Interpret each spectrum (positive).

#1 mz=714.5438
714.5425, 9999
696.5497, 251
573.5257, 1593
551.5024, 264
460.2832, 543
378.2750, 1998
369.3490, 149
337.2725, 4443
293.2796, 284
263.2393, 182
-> Peaks explained: 573.5257 C38H69O3+, 551.5024 C35H67O4+, 460.2832 C23H43NO6P+, 378.2750 C19H41NO4P+, 337.2725 C21H37O3+. Tentative composition C40H77NO7P+. It comes off at 421 s.

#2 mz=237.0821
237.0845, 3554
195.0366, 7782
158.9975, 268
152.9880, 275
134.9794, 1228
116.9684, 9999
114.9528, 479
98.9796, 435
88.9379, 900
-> Likely calcium adduct ion: CaC8H21O3S+. Estimated probability 0.93. It comes off at 448 s.

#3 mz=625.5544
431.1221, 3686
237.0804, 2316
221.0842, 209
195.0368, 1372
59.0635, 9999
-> Tentative composition C37H73N2O5+. Another ion of the same compound would help confirm this. It comes off at 454 s.

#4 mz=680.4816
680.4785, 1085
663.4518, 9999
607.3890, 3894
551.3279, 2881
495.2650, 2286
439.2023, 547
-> Fragment formulas: 663.4518 C42H64O4P+, 607.3890 C38H56O4P+, 551.3279 C34H48O4P+, 495.2650 C30H40O4P+, 439.2023 C26H32O4P+. [M+NH4]+ of C42H63O4P; probably Tris(2,4-di-tert-butylphenyl)phosphate, CC(C)(C)c1ccc(OP(=O)(Oc2ccc(C(C)(C)C)cc2C(C)(C)C)Oc2ccc(C(C)(C)C)cc2C(C)(C)C)c(C(C)(C)C)c1 or a near isomer. Estimated probability 0.78. It comes off at 459 s.
Structure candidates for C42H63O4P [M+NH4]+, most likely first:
- Tris(2,4-di-tert-butylphenyl)phosphate, CC(C)(C)c1ccc(OP(=O)(Oc2ccc(C(C)(C)C)cc2C(C)(C)C)Oc2ccc(C(C)(C)C)cc2C(C)(C)C)c(C(C)(C)C)c1 0.36
- tris(3,5-ditert-butylphenyl) phosphate, CC(C)(C)c1cc(OP(=O)(Oc2cc(C(C)(C)C)cc(C(C)(C)C)c2)Oc2cc(C(C)(C)C)cc(C(C)(C)C)c2)cc(C(C)(C)C)c1 0.04
- other 0.60

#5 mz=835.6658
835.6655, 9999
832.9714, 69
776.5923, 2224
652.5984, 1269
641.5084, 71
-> Likely the lipid SM 42:2;O2 (C47H93N2O6P, [M+Na]+). Estimated probability 0.82. It comes off at 472 s.

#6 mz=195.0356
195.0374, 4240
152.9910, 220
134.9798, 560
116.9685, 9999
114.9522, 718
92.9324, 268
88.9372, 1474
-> Likely inorganic or metal-containing ion. Estimated probability 0.80. It comes off at 476 s.

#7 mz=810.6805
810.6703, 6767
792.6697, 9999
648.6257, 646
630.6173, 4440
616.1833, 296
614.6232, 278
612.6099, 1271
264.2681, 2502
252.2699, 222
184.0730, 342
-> Main product ions: 792.6697 C48H90NO7+, 630.6173 C42H80NO2+, 264.2681 C18H34N+. A weak lead: HexCer 42:2;O2, C48H91NO8, [M+H]+. Estimated probability 0.55. It comes off at 479 s.

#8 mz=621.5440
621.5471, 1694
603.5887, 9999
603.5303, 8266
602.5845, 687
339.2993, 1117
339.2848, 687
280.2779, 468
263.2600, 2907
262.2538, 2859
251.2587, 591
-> Tentative composition C39H73O5+. Much of the strong signal is not assigned to this ion. It comes off at 492 s.

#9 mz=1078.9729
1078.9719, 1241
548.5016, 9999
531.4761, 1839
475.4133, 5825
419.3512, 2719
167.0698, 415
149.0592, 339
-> Tentative composition C70H128NO6+. Another ion of the same compound would help confirm this. Much of the strong signal is not assigned to this ion. It comes off at 496 s.

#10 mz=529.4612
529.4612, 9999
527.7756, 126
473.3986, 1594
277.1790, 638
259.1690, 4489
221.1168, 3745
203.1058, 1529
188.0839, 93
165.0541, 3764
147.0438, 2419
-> Main product ions: 473.3986 C31H53O3+, 259.1690 C17H23O2+, 221.1168 C13H17O3+, 203.1058 C13H15O2+, 165.0541 C9H9O3+, 147.0438 C9H7O2+. Tentatively CCCCCCCCCCCCCCCCCCOC(=O)C=Cc1cc(C(C)(C)C)c(O)c(C(C)(C)C)c1 or a related isomer (C35H60O3, [M+H]+). Class: Fatty Acyls. Estimated probability 0.69. It comes off at 507 s.
Structure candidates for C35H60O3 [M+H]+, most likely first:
- CCCCCCCCCCCCCCCCCCOC(=O)C=Cc1cc(C(C)(C)C)c(O)c(C(C)(C)C)c1 0.69
- other 0.31

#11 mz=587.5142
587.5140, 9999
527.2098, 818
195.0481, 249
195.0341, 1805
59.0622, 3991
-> Composition C37H67N2O3+; not identified further. Another ion of the same compound would help confirm this. It comes off at 509 s.

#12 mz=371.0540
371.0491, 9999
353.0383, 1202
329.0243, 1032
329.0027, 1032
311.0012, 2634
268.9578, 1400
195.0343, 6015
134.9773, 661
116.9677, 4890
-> Likely metal adduct ion. Estimated probability 0.78. It comes off at 512 s.

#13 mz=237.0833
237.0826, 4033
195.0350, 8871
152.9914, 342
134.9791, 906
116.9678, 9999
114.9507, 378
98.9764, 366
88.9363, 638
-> Likely calcium adduct ion: CaC8H21O3S+. Estimated probability 0.93. It comes off at 520 s.

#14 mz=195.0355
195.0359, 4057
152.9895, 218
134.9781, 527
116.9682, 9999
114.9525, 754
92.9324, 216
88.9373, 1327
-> Likely inorganic or metal-containing ion. Estimated probability 0.80. It comes off at 530 s.

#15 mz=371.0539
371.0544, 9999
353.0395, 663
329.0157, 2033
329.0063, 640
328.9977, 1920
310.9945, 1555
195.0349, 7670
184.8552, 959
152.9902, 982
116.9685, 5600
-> Likely metal adduct ion. Estimated probability 0.78. It comes off at 535 s.

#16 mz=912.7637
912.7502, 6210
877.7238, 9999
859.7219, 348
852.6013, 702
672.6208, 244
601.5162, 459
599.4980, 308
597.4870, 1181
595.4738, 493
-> Assigned ions: 877.7238 C57H97O6+, 601.5162 C39H69O4+, 597.4870 C39H65O4+, 595.4738 C39H63O4+. Tentative composition C57H102NO7+. It comes off at 536 s.

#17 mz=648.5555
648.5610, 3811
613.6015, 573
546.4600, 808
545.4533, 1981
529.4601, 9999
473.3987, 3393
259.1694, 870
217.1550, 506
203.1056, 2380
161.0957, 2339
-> Fragment formulas: 529.4601 C35H61O3+, 473.3987 C31H53O3+, 203.1056 C13H15O2+, 161.0957 C11H13O+. Tentative composition C40H74NO5+. Estimated probability 0.59. It comes off at 538 s.

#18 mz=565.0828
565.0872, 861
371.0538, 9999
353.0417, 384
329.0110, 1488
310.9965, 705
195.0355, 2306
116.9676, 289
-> Candidate ion formulas, none certain: C16H27N2O16P2+ (87% of fragment height); C27H22N2O8PS+ (93% of fragment height). It comes off at 540 s.

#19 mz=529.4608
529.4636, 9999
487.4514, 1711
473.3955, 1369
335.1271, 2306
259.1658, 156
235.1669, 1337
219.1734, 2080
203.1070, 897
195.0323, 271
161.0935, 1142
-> Tentative composition C35H61O3+. This scan alone may not settle the call. It comes off at 543 s.

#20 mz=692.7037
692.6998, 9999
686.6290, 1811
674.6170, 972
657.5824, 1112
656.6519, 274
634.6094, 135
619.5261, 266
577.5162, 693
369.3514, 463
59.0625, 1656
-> Likely inorganic or metal-containing ion. This scan alone may not settle the call. Estimated probability 0.78. It comes off at 546 s.

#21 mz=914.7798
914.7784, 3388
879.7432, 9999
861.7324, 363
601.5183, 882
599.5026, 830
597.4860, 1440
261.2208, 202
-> Fragment formulas: 879.7432 C57H99O6+, 601.5183 C39H69O4+, 599.5026 C39H67O4+, 597.4860 C39H65O4+. Tentative composition C57H104NO7+. It comes off at 549 s.

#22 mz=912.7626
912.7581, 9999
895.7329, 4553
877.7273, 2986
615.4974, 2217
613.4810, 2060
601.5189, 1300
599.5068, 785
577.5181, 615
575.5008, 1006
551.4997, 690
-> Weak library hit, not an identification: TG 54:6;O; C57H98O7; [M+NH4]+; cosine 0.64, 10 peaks. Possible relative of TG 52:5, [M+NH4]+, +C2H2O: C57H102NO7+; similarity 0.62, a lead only. Mass differences fit H2O + NH3 to 877.7273. It comes off at 560 s.

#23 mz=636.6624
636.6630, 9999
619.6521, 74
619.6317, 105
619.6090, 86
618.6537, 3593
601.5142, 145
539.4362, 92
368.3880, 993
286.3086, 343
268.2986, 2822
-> Fragments: 618.6537 C42H84NO+, 368.3880 C24H50NO+, 268.2986 C18H38N+. Tentatively N-[(2S,3R)-3-hydroxyoctadecan-2-yl]tetracosanamide, CCCCCCCCCCCCCCCCCCCCCCCC(=O)NC(C)C(O)CCCCCCCCCCCCCCC or a related isomer (C42H85NO2, [M+H]+). Estimated probability 0.53. It comes off at 563 s.
Structure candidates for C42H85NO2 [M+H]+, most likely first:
- N-[(2S,3R)-3-hydroxyoctadecan-2-yl]tetracosanamide, CCCCCCCCCCCCCCCCCCCCCCCC(=O)NC(C)C(O)CCCCCCCCCCCCCCC 0.53
- N-(1-hydroxyoctadecan-2-yl)tetracosanamide, CCCCCCCCCCCCCCCCCCCCCCCC(=O)NC(CO)CCCCCCCCCCCCCCCC 0.05
- other 0.42

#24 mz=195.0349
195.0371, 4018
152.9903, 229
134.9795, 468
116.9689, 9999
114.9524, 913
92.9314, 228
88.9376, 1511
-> Likely inorganic or metal-containing ion. Estimated probability 0.80. It comes off at 578 s.

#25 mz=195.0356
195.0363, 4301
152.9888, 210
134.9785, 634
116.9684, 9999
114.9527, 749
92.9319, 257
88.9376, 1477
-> Likely inorganic or metal-containing ion. Estimated probability 0.80. It comes off at 673 s.

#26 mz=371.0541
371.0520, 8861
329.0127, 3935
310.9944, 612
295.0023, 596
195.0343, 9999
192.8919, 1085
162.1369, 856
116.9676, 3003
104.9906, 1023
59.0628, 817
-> Likely metal adduct ion. Estimated probability 0.78. It comes off at 681 s.

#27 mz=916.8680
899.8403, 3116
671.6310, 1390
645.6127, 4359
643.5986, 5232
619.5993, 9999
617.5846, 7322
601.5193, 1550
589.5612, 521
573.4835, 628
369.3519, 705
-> Tentative composition C59H114NO5+. It comes off at 682 s.

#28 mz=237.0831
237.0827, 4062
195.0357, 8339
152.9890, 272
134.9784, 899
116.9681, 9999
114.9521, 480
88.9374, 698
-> Likely calcium adduct ion: CaC8H21O3S+. Estimated probability 0.93. It comes off at 688 s.

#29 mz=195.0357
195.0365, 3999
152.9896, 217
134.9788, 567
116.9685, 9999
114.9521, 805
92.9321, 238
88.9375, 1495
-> Likely inorganic or metal-containing ion. Estimated probability 0.80. It comes off at 696 s.

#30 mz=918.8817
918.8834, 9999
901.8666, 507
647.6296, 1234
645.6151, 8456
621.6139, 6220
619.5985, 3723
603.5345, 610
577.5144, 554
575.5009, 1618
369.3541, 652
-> Composition C59H116NO5+; not identified further. This scan alone may not settle the call. It comes off at 697 s.

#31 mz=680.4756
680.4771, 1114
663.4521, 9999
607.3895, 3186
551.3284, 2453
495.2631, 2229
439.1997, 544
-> Fragment formulas: 663.4521 C42H64O4P+, 607.3895 C38H56O4P+, 551.3284 C34H48O4P+. [M+NH4]+ of C42H63O4P; probably Tris(2,4-di-tert-butylphenyl)phosphate, CC(C)(C)c1ccc(OP(=O)(Oc2ccc(C(C)(C)C)cc2C(C)(C)C)Oc2ccc(C(C)(C)C)cc2C(C)(C)C)c(C(C)(C)C)c1 or a near isomer. Class: Organic phosphoric acids and derivatives. Estimated probability 0.78. It comes off at 933 s.
Structure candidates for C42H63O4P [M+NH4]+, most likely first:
- Tris(2,4-di-tert-butylphenyl)phosphate, CC(C)(C)c1ccc(OP(=O)(Oc2ccc(C(C)(C)C)cc2C(C)(C)C)Oc2ccc(C(C)(C)C)cc2C(C)(C)C)c(C(C)(C)C)c1 0.36
- tris(3,5-ditert-butylphenyl) phosphate, CC(C)(C)c1cc(OP(=O)(Oc2cc(C(C)(C)C)cc(C(C)(C)C)c2)Oc2cc(C(C)(C)C)cc(C(C)(C)C)c2)cc(C(C)(C)C)c1 0.04
- other 0.60

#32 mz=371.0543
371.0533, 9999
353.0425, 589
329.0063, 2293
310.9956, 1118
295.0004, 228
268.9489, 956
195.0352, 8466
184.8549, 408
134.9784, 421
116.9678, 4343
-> Likely metal adduct ion. Estimated probability 0.78. It comes off at 1070 s.

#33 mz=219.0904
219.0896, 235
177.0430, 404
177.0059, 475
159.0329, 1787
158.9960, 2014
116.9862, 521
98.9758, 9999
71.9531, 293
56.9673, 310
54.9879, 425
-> Likely metal adduct ion. Estimated probability 0.71. It comes off at 1087 s.

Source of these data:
Run type: pooled QC
Method: positive ion mode
Project: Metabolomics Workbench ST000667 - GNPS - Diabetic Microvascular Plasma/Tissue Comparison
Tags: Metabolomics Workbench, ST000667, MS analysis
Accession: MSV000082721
